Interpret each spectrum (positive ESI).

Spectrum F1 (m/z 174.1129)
146.060 100
97.065 87 C6H9O+ (C2H7NO2 lost)
156.102 45 C8H14NO2+ (H2O lost)
57.070 37 C4H9+
90.055 35 C3H8NO2+ (C5H8O lost)
87.044 21 C4H7O2+ (C4H9NO lost)
125.003 17
139.076 16 C8H11O2+ (H2O + NH3 lost)
111.081 14 C7H11O+ (CH5NO2 lost)
106.992 14
69.070 13 C5H9+
86.097 12 C5H12N+ (C3H4O3 lost)
141.091 12
95.085 12 C7H11+ (CH5NO3 lost)
-> Composition C8H16NO3+; not identified further. Confidence 1.00. RT 79 s.

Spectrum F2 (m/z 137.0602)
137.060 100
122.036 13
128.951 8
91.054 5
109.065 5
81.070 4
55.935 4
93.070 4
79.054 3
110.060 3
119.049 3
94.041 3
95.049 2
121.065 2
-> Losses from the precursor: H2O to 119.049, CO to 109.065, CO2 to 93.070, CH2O2 to 91.054. Small ions: 121.065 C8H9O+, 109.065 C7H9O+, 95.049 C6H7O+, 93.070 C7H9+, 91.054 C7H7+, 81.070 C6H9+, 79.054 C6H7+. Commonly read as 91.054 (benzyl or tropylium), though other structures fit. No formula scored well. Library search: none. RT 64 s.

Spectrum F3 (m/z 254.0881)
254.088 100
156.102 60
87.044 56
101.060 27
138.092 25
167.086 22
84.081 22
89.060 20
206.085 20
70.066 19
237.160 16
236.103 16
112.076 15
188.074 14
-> Losses from the precursor: CH4S to 206.085. Small ions: 89.060 C4H9O2+, 87.044 C4H7O2+. Commonly read as 89.060 (polyethylene glycol unit), though other structures fit. Tentative formulas, best first: C9H20NO3S2+ (score 0.11, explains 74%). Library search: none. RT 76 s.

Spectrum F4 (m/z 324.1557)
120.081 100 C8H10N+
166.086 84 C9H12NO2+
131.082 60 C5H11N2O2+
113.071 37 C5H9N2O+
86.060 37 C4H8NO+
159.076 33 C6H11N2O3+
74.060 28 C3H8NO+
84.081 23 C5H10N+
130.086 20 C6H12NO2+
70.065 19 C4H8N+
86.097 13 C5H12N+
69.045 11 C3H5N2+
179.107 9 C11H15O2+
72.081 9 C4H10N+
-> [M+H]+ of C15H21N3O5; a weak lead is Gly-Thr-Phe, CC(O)C(NC(=O)CN)C(=O)NC(Cc1ccccc1)C(=O)O or something close to it. Likely class: Carboxylic acids and derivatives. Confidence 0.61. RT 80 s.
Candidates for C15H21N3O5 [M+H]+, with the chance of each: Gly-Thr-Phe, CC(O)C(NC(=O)CN)C(=O)NC(Cc1ccccc1)C(=O)O (61%) | Thr-Gly-Phe, CC(O)C(N)C(=O)NCC(=O)NC(Cc1ccccc1)C(=O)O (5%) | other (34%)

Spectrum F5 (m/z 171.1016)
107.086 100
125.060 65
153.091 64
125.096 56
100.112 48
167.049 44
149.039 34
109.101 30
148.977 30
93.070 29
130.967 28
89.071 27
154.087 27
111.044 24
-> Losses from the precursor: H2O to 153.091, CH2O2 to 125.096, C2H6O to 125.060, CH2O2 + H2O to 107.086. Small ions: 125.096 C8H13O+, 125.060 C7H9O2+, 111.044 C6H7O2+, 109.101 C8H13+, 107.086 C8H11+, 93.070 C7H9+. No formula scored well. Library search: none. RT 74 s.

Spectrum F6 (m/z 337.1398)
129.102 100 C6H13N2O+
188.071 60 C11H10NO2+
72.081 44 C4H10N+
229.097 41 C13H13N2O2+
120.081 41 C8H10N+
182.082 34 C9H12NO3+
136.076 33 C8H10NO+
302.102 29 C16H16NO5+ (H2O + NH3 lost)
157.097 25 C7H13N2O2+
116.071 23 C5H10NO2+
146.060 22 C9H8NO+
165.055 22 C9H9O3+
86.097 20 C5H12N+
301.119 19 C16H17N2O4+ (2 H2O lost)
-> C16H21N2O6+; most likely C16H20N2O6 as [M+H]+. No structure assigned. This scan alone may not settle the call. Confidence 0.87. RT 67 s.

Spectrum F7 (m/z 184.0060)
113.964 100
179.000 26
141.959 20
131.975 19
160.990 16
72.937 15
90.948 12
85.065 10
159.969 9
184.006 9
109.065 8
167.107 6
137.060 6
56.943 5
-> Likely inorganic or metal-containing ion. Confidence 0.80. RT 75 s.

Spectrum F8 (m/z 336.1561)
276.134 100 C14H18N3O3+ (C2H4O2 lost)
258.124 42 C14H16N3O2+ (C2H6O3 lost)
143.071 32 C7H11O3+
318.145 25 C16H20N3O4+ (H2O lost)
84.081 23 C5H10N+
336.158 20 C16H22N3O5+ precursor
85.029 19 C4H5O2+
229.097 18 C13H13N2O2+
188.071 17 C11H10NO2+
246.124 16 C13H16N3O2+ (C3H6O3 lost)
120.081 15 C8H10N+
277.138 14
318.080 14
319.083 14
-> C16H22N3O5+; most likely C16H21N3O5 as [M+H]+. No structure assigned. This scan alone may not settle the call. Confidence 0.80. RT 81 s.

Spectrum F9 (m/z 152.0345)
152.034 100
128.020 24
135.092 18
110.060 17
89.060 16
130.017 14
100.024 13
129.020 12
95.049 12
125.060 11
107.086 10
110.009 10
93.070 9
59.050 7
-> Small ions: 89.060 C4H9O2+. Commonly read as 89.060 (polyethylene glycol unit), though other structures fit. No formula scored well. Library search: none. RT 77 s.

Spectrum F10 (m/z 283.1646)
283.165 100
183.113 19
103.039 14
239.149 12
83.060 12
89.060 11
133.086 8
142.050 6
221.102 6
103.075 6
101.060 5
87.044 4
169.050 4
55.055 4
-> Small ions: 169.050 C8H9O4+, 142.050 C6H8NO3+, 133.086 C6H13O3+, 103.075 C5H11O2+, 103.039 C4H7O3+, 101.060 C5H9O2+, 89.060 C4H9O2+, 87.044 C4H7O2+, 83.060 C4H7N2+, 55.055 C4H7+. Commonly read as 133.086 (polyethylene glycol unit), 89.060 (polyethylene glycol unit), though other structures fit. No formula scored well. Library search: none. RT 64 s.

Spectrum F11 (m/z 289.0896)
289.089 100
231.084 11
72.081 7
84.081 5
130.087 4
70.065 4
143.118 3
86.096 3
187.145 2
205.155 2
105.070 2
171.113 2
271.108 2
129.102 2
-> Small ions: 130.087 C6H12NO2+, 105.070 C8H9+, 86.096 C5H12N+, 84.081 C5H10N+, 72.081 C4H10N+, 70.065 C4H8N+. Commonly read as 86.096 (leucine or isoleucine immonium), 84.081 (lysine or pipecolate immonium), 70.065 (proline immonium), though other structures fit. No formula scored well. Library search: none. RT 72 s.

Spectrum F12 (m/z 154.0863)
113.964 100
112.076 94 C6H10NO+ (C2H2O lost)
94.065 59 C6H8N+ (C2H4O2 lost)
154.086 44 C8H12NO2+ precursor
72.937 43
97.065 41 C6H9O+ (C2H3NO lost)
109.065 31 C7H9O+ (CH3NO lost)
122.036 28 C7H6O2+•
95.086 26 C7H11+ (CHNO2 lost)
111.044 23 C6H7O2+ (C2H5N lost)
95.049 22 C6H7O+ (C2H5NO lost)
137.060 22 C8H9O2+ (NH3 lost)
87.044 21 C4H7O2+ (C4H5N lost)
81.070 20 C6H9+ (C2H3NO2 lost)
-> Best ion formula, uncertain: C8H12NO2+. Confidence 0.85. RT 66 s.

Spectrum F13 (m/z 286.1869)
87.044 100 C4H7O2+
219.123 18 C10H19O5+ (CH9NO2 lost)
131.071 16 C6H11O3+
86.097 8
116.071 7
70.065 7
195.066 6
130.087 5
173.092 4
84.081 4
153.055 4 C8H9O3+
237.133 4
127.087 4
88.048 3
-> Best ion formula, uncertain: C11H28NO7+. Confidence 0.71. RT 79 s.
Candidates for C11H24O7 [M+NH4]+, with the chance of each: COC(O)COCCOCCOCCOCCO (14%) | other (86%)

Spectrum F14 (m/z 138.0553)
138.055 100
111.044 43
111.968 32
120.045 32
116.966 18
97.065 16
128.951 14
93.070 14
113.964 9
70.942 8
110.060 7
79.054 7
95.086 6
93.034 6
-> Best ion formula, uncertain: C7H8NO2+. RT 80 s.

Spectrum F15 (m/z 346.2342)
86.097 100 C5H12N+
199.181 42 C11H23N2O+
227.176 13 C12H23N2O2+
72.081 10 C4H10N+
231.170 9 C11H23N2O3+
200.185 6
87.100 5
230.138 5 C11H20NO4+
70.065 5 C4H8N+
201.124 4
229.119 3
99.044 3
116.071 3
69.070 3
-> [M+H]+ of C16H31N3O5; a weak lead is Leu-Leu-Thr, CC(C)CC(N)C(=O)NC(CC(C)C)C(=O)NC(C(=O)O)C(C)O or something close to it. Likely class: Polypeptides. Confidence 0.50. RT 83 s.

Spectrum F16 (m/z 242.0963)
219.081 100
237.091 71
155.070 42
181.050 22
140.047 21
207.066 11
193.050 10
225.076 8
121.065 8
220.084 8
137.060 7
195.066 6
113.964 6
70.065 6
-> Small ions: 137.060 C8H9O2+, 121.065 C8H9O+, 70.065 C4H8N+. No formula scored well. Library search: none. RT 75 s.

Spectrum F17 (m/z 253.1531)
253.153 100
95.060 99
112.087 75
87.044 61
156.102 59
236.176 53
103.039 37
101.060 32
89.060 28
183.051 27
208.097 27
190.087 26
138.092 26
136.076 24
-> Small ions: 156.102 C8H14NO2+, 138.092 C8H12NO+, 103.039 C4H7O3+, 101.060 C5H9O2+, 95.060 C5H7N2+, 89.060 C4H9O2+, 87.044 C4H7O2+. Commonly read as 89.060 (polyethylene glycol unit), though other structures fit. No formula scored well. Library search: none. RT 71 s.

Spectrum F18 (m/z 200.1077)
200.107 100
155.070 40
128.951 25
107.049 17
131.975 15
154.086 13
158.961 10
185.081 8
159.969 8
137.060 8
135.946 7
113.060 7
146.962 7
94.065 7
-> C13H14NO+; most likely C13H13NO as [M+H]+. No structure assigned. RT 69 s.

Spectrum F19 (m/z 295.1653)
86.097 100 C5H12N+
295.165 34 C15H23N2O4+ precursor
177.103 18 C10H13N2O+
120.081 14 C8H10N+
101.060 13 C5H9O2+
277.118 8
55.055 8 C4H7+
70.065 7 C4H8N+
195.113 7 C10H15N2O2+
182.082 7 C9H12NO3+
84.081 7 C5H10N+
87.100 5
69.070 5 C5H9+
83.049 4 C5H7O+
-> Likely H-Leu-Tyr-OH, CC(C)CC(N)C(=O)NC(Cc1ccc(O)cc1)C(=O)O or a close isomer (C15H22N2O4, [M+H]+). Likely class: Carboxylic acids and derivatives. Confidence 0.82. RT 66 s.
Candidates for C15H22N2O4 [M+H]+, with the chance of each: Ile-Tyr, CCC(C)C(N)C(=O)NC(Cc1ccc(O)cc1)C(=O)O (27%) | H-Leu-Tyr-OH, CC(C)CC(N)C(=O)NC(Cc1ccc(O)cc1)C(=O)O (11%) | other (62%)

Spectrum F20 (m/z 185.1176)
85.065 100 C5H9O+
125.060 93 C7H9O2+ (C3H8O lost)
109.065 88 C7H9O+ (C3H8O2 lost)
107.086 58 C8H11+ (C2H6O3 lost)
163.940 57
167.107 54 C10H15O2+ (H2O lost)
117.980 53
81.070 48 C6H9+
114.956 44
85.028 44 C4H5O2+
123.081 42 C8H11O+ (C2H6O2 lost)
151.076 39 C9H11O2+ (CH6O lost)
95.086 39 C7H11+ (C3H6O3 lost)
55.935 34
-> C10H17O3+; most likely C10H16O3 as [M+H]+. No structure assigned. Confidence 0.86. RT 65 s.

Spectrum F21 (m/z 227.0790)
116.071 100 C5H10NO2+
86.096 57
70.065 9 C4H8N+
152.057 7
136.076 4
182.081 3
151.112 3
209.154 3
109.101 2
210.076 2
-> Tentatively Tryptophan, NC(Cc1c[nH]c2ccccc12)C(=O)O (C11H12N2O2, [M+Na]+). Confidence 0.56. RT 69 s.
Candidates for C11H12N2O2 [M+Na]+, with the chance of each: Tryptophan, NC(Cc1c[nH]c2ccccc12)C(=O)O (56%) | other (44%)

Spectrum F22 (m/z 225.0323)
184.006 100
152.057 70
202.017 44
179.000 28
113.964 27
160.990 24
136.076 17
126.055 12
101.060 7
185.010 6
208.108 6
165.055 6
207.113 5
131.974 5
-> Reads as iron adduct ion (FeC8H13N2O2+). Confidence 0.86. RT 76 s.

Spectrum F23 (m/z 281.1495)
72.081 100 C4H10N+
281.149 34 C14H21N2O4+ precursor
182.082 21 C9H12NO3+ (C5H9NO lost)
240.956 17
258.967 14
170.914 14
188.925 12
116.071 12 C5H10NO2+
55.055 10 C4H7+
136.076 10 C8H10NO+
87.044 9 C4H7O2+
89.060 8
163.123 7 C10H15N2+
257.959 6
-> [M+H]+ of C14H20N2O4; a weak lead is Val-Tyr, CC(C)C(N)C(=O)NC(Cc1ccc(O)cc1)C(=O)O or something close to it. Likely class: Carboxylic acids and derivatives. Confidence 0.70. RT 76 s.
Candidates for C14H20N2O4 [M+H]+, with the chance of each: Val-Tyr, CC(C)C(N)C(=O)NC(Cc1ccc(O)cc1)C(=O)O (70%) | other (30%)

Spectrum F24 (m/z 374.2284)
86.096 100 C5H12N+
199.181 49 C11H23N2O+
227.175 11 C12H23N2O2+
148.061 7 C5H10NO4+
261.144 7 C11H21N2O5+
87.100 6
200.185 5
72.081 4
130.050 3
147.077 3
70.065 3
69.070 2
84.081 2
189.124 2
-> [M+H]+ of C17H31N3O6; a weak lead is Ile-Ile-Glu, CCC(C)C(N)C(=O)NC(C(=O)NC(CCC(=O)O)C(=O)O)C(C)CC or something close to it. Confidence 0.51. RT 74 s.
Candidates for C17H31N3O6 [M+H]+, with the chance of each: Ile-Ile-Glu, CCC(C)C(N)C(=O)NC(C(=O)NC(CCC(=O)O)C(=O)O)C(C)CC (16%) | Leu-Leu-Glu, CC(C)CC(N)C(=O)NC(CC(C)C)C(=O)NC(CCC(=O)O)C(=O)O (10%) | Ile-Leu-Glu, CCC(C)C(N)C(=O)NC(CC(C)C)C(=O)NC(CCC(=O)O)C(=O)O (7%) | Leu-Ile-Glu, CCC(C)C(NC(=O)C(N)CC(C)C)C(=O)NC(CCC(=O)O)C(=O)O (5%) | other (62%)

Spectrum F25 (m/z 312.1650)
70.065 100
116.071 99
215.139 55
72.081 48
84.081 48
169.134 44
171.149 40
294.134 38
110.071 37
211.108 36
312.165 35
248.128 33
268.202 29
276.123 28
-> Best ion formula, uncertain: C12H26NO8+. The call may need more than this one scan. Confidence 0.73. RT 70 s.

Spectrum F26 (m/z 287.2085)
72.081 100 C4H10N+
287.208 95 C13H27N4O3+ precursor
271.108 62
182.154 54 C11H20NO+
143.118 46 C7H15N2O+
171.113 33 C8H15N2O2+
70.065 33 C4H8N+
60.056 28
116.071 26 C5H10NO2+
184.170 23 C11H22NO+
231.084 21
84.081 20 C5H10N+
114.103 20 C5H12N3+
130.098 18 C5H12N3O+
-> Best ion formula, uncertain: C13H27N4O3+. Confidence 0.65. RT 68 s.

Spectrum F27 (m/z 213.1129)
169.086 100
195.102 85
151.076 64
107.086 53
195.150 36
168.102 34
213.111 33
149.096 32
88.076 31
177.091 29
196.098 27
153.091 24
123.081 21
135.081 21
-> Losses from the precursor: H2O to 195.102, 2 H2O to 177.091, C2H4O2 to 153.091, CH2O2 + H2O to 149.096. Small ions: 153.091 C9H13O2+, 151.076 C9H11O2+, 149.096 C10H13O+, 135.081 C9H11O+, 123.081 C8H11O+, 107.086 C8H11+, 88.076 C4H10NO+. No formula scored well. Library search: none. RT 83 s.

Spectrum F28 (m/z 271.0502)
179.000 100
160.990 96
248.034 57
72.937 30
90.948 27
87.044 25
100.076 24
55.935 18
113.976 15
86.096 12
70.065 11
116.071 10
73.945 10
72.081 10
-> Reads as iron adduct ion (FeC10H17NO4+). Confidence 0.81. RT 74 s.

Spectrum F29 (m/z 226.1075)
152.057 100
226.107 74 C11H16NO4+ precursor
126.055 49 C6H8NO2+
103.075 25 C5H11O2+
101.060 23 C5H9O2+
59.050 18 C3H7O+
86.097 17 C5H12N+
89.060 15 C4H9O2+
55.055 11 C4H7+
209.139 11
70.065 10 C4H8N+
123.081 8 C8H11O+
113.964 8
111.055 8
-> Best ion formula, uncertain: C11H16NO4+. Confidence 0.87. RT 81 s.

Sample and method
Organism or sample type: Homo sapiens
Acquired on: Q Exactive
Study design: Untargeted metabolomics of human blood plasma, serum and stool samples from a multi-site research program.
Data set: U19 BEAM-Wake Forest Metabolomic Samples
